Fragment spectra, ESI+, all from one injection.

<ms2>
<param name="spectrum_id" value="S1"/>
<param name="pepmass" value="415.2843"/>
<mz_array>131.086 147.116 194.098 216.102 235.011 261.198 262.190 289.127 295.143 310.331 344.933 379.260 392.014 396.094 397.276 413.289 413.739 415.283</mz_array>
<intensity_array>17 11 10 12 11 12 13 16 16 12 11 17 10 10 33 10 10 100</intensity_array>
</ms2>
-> Ion formula probably C26H39O4+. RT = 265 s

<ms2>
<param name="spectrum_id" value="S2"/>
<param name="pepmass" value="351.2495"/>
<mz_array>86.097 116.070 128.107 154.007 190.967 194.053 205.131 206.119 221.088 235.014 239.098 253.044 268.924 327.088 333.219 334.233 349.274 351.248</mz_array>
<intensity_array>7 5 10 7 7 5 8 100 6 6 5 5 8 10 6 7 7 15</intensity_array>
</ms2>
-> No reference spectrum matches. No confident formula. By mass alone: 116.070 C5H10NO2+, 86.097 C5H12N+. RT = 122 s

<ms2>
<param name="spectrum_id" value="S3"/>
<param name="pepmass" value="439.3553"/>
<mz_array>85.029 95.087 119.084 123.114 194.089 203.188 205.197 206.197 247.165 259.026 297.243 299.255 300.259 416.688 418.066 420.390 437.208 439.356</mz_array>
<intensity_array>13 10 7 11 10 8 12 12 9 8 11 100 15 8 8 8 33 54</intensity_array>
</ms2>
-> Ion formula probably C30H47O2+. This scan alone may not settle the call. Much of the strong signal is not assigned to this ion. RT = 324 s

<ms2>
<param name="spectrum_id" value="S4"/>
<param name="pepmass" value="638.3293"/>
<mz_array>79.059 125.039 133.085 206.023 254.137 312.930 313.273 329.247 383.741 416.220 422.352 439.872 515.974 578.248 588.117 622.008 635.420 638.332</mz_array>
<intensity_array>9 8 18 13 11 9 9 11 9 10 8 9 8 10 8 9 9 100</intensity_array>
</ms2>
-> Composition C27H54NNaO12P+; not identified further. This ion alone may not settle the call. RT = 338 s

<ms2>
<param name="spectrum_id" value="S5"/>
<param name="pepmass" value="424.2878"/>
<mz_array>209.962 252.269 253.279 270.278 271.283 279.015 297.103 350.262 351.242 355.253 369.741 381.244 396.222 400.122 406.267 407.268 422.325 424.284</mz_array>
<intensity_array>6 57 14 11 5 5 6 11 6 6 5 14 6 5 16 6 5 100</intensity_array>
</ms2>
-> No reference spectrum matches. Formula candidates: C24H42NO3S+ (score 0.10, explains 35%). RT = 350 s

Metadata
Species: Homo sapiens
Acquired on: impact
This injection: method: C18 reverse phase, ESI positive, Maxis Impact HD; extract: ethanol-water (9:1); material: feces; time: day 12; clinical group: healthy
Project: Malawi Legume Study
